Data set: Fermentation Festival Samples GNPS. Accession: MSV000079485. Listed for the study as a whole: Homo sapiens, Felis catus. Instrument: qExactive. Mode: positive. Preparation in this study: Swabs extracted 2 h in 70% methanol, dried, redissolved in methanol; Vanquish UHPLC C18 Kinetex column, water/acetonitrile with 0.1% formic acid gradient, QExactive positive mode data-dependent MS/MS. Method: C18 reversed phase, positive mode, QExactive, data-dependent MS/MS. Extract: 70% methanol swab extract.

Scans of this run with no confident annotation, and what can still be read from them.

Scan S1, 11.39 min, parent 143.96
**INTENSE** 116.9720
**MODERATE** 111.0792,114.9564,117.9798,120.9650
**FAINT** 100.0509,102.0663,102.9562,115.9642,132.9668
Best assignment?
Likely inorganic or metal-containing ion.

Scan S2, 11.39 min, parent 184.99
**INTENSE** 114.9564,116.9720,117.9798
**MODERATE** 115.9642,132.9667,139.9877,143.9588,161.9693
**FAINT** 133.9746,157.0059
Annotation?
Likely inorganic or metal-containing ion.

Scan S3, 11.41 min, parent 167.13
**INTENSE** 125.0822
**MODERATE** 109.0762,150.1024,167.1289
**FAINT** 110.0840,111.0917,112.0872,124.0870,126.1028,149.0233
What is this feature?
Small ions: 150.1024 C8H12N3+, 125.0822 C5H9N4+, 124.0870 C6H10N3+, 111.0917 C6H11N2+, 109.0762 C6H9N2+.

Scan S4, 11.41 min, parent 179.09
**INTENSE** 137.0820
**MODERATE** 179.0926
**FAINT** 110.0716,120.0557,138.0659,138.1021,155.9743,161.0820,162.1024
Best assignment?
Small ions: 137.0820 C6H9N4+.

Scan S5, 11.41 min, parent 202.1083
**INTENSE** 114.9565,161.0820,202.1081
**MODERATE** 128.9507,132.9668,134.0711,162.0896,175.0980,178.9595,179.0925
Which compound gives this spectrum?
Small ions: 161.0820 C8H9N4+, 134.0711 C7H8N3+.

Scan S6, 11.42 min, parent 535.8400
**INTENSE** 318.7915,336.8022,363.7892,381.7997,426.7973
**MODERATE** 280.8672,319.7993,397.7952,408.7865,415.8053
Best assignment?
Likely inorganic or metal-containing ion.

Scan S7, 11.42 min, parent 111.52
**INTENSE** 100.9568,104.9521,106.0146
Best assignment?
Likely inorganic or metal-containing ion. A better scan would help confirm this.

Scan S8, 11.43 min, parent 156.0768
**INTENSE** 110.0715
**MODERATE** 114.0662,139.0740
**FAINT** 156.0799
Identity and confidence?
Small ions: 114.0662 C4H8N3O+.
